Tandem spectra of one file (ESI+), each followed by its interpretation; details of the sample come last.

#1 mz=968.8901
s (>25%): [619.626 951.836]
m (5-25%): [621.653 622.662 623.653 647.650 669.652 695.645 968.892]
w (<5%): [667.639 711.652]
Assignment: Best ion formula, uncertain: C63H118NO5+. A better scan would help confirm this. It comes off at 4405 s.

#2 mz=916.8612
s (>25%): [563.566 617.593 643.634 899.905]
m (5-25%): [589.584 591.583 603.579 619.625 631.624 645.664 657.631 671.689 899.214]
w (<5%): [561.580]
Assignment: Best ion formula, uncertain: C59H114NO5+. It comes off at 4386 s.

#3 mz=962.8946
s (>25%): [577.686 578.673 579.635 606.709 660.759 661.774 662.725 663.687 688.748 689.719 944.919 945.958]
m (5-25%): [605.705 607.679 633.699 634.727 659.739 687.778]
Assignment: Best ion formula, uncertain: C61H118NO6+. The selected precursor is its M+2 isotope peak. It comes off at 4389 s.

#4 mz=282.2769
s (>25%): [247.241 [C18H31+ (loss of H2O + NH3)] 265.252 [C18H33O+ (loss of NH3)] 282.278 [C18H36NO+ (precursor)]]
m (5-25%): [95.085 [C7H11+] 97.101 [C7H13+] 100.075 [C5H10NO+] 109.101 [C8H13+] 111.116 [C8H15+] 114.091 [C6H12NO+] 121.101 [C9H13+] 128.107 [C7H14NO+] 135.116 [C10H15+] 142.122 [C8H16NO+] 149.132 [C11H17+] 163.148]
w (<5%): [125.096 [C8H13O+] 156.138 [C9H18NO+] 177.163]
Assignment: A weak lead: FA 18:1 amide, C18H35NO, [M+H]+. It comes off at 4377 s.

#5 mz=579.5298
s (>25%): [95.085 [C7H11+] 97.100 [C7H13+] 109.101 [C8H13+] 123.116 [C9H15+] 579.531 [C37H71O4+ (precursor)]]
m (5-25%): [96.088 110.104 111.116 [C8H15+] 121.101 [C9H13+] 135.116 [C10H15+] 137.132 [C10H17+] 149.132 [C11H17+] 151.148 [C11H19+] 239.236 [C16H31O+] 240.239 265.252 [C18H33O+] 266.255 267.268 [C18H35O+]]
Assignment: Best ion formula, uncertain: C37H71O4+. It comes off at 4390 s.

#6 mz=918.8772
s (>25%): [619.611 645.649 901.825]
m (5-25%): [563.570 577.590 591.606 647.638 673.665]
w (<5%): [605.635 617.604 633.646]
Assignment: Best ion formula, uncertain: C59H116NO5+. A better scan would help confirm this. It comes off at 4410 s.

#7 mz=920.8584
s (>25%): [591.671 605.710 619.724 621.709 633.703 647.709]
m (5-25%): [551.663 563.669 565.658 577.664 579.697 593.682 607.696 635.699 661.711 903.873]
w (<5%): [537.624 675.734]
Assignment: Best ion formula, uncertain: C58H114NO6+. It comes off at 4373 s.

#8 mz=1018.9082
s (>25%): [673.706 1001.936]
m (5-25%): [649.651 650.662 651.670 652.664 711.756 712.656 [C47H86NO3+] 719.759 [C49H99O2+] 734.786 735.797 736.697 [C50H90NO2+] 1000.907]
w (<5%): [733.703 [C48H93O4+]]
Assignment: Best ion formula, uncertain: C67H120NO5+. It comes off at 4406 s.

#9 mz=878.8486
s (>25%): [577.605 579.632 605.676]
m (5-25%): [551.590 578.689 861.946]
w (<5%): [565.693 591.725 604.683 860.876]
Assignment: Best ion formula, uncertain: C56H112NO5+. A better scan would help confirm this. It comes off at 4404 s.

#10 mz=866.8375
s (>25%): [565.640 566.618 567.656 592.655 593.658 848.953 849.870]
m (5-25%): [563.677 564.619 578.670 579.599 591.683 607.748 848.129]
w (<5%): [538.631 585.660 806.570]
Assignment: Best ion formula, uncertain: C55H110NO5+. The selected precursor is its M+2 isotope peak. It comes off at 4381 s.

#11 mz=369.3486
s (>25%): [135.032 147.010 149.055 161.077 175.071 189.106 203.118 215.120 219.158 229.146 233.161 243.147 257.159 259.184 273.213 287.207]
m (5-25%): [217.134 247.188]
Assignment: The ion is C27H45+. A better scan would help confirm this. Much of the strong signal is not assigned to this ion. It comes off at 4398 s.

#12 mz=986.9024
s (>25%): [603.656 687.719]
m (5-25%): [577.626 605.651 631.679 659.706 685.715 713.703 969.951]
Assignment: The ion is C63H120NO6+. A better scan would help confirm this. It comes off at 4388 s.

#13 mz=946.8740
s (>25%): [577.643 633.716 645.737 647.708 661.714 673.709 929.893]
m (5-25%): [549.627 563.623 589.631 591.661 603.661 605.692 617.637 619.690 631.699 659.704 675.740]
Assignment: The ion is C60H116NO6+. A better scan would help confirm this. It comes off at 4380 s.

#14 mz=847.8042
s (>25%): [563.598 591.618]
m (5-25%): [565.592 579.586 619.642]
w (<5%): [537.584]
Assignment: Best ion formula, uncertain: C55H107O5+. A better scan would help confirm this. Much of the strong signal is not assigned to this ion. It comes off at 4384 s.

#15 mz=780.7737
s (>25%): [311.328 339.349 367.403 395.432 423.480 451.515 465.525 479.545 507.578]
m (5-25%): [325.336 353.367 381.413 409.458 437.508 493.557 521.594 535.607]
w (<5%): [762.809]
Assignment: Best ion formula, uncertain: C50H102NO4+. A better scan would help confirm this. It comes off at 4395 s.

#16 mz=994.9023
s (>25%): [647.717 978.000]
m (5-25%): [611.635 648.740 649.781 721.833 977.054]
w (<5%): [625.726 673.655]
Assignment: Best ion formula, uncertain: C65H118NO5+. The selected precursor is its M+2 isotope peak. It comes off at 4407 s.

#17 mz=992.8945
s (>25%): [647.706 [C45H91O+] 710.723 975.964]
m (5-25%): [623.573 [C43H75O2+] 625.600 626.606 [C39H80NO4+] 688.759 708.719 [C46H94NO3+] 709.717 [C50H93O+] 711.797 712.752 719.775 735.783 736.764 975.042]
w (<5%): [598.671 682.714 707.663]
Assignment: Best ion formula, uncertain: C65H118NO5+. A better scan would help confirm this. It comes off at 4399 s.

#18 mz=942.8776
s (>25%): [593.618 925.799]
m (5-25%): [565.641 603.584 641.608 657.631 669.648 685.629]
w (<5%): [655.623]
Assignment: Best ion formula, uncertain: C61H116NO5+. Much of the strong signal is not assigned to this ion. It comes off at 4405 s.

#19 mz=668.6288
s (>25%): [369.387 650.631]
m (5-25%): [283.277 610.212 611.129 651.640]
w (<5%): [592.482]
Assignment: The ion is C45H82NO2+. A better scan would help confirm this. Much of the strong signal is not assigned to this ion. It comes off at 4398 s.

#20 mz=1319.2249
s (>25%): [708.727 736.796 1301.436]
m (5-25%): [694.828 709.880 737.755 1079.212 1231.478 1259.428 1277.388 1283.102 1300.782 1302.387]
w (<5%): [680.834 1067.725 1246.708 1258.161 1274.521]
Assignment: Best ion formula, uncertain: C90H160NO4+. This ion alone may not settle the call. It comes off at 4408 s.

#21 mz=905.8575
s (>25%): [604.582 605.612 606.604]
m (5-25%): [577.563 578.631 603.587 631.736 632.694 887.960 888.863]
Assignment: Best ion formula, uncertain: C57H113N2O5+. A better scan would help confirm this. It comes off at 4384 s.

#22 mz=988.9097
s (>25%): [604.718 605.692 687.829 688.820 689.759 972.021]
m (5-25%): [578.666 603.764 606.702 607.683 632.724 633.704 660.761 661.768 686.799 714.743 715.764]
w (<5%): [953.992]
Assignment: Best ion formula, uncertain: C63H120NO6+. The selected precursor is its M+2 isotope peak. It comes off at 4394 s.

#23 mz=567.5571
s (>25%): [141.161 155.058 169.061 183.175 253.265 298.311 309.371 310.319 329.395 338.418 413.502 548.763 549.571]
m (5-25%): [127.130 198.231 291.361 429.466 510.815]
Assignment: Best ion formula, uncertain: C39H71N2+. A better scan would help confirm this. It comes off at 4390 s.

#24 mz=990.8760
s (>25%): [645.621 [C46H79N+•] 973.945]
m (5-25%): [623.533 624.577 649.649 [C43H85O3+] 651.628 [C42H83O4+] 652.585 [C40H78NO5+] 684.729 691.649 705.645 706.600 707.665 [C49H87O2+] 708.662 [C48H86NO2+] 734.683 972.885]
w (<5%): [625.605 719.743 [C52H95+] 733.697]
Assignment: Best ion formula, uncertain: C65H116NO5+. A better scan would help confirm this. It comes off at 4371 s.

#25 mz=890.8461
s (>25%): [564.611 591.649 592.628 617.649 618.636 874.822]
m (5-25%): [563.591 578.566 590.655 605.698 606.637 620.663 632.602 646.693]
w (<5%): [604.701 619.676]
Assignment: Best ion formula, uncertain: C57H112NO5+. It comes off at 4380 s.

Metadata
Organism or sample type: Homo sapiens
Acquired on: LTQ Orbitrap Velos
Preparation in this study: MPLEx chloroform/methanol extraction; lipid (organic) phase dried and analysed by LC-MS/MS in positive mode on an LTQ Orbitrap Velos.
Material: Calu-3 2B4 cells
Time: 7 hours
Treatment: MERS-CoV delta4b mutant infection
Method: lipidomics, positive mode
Project: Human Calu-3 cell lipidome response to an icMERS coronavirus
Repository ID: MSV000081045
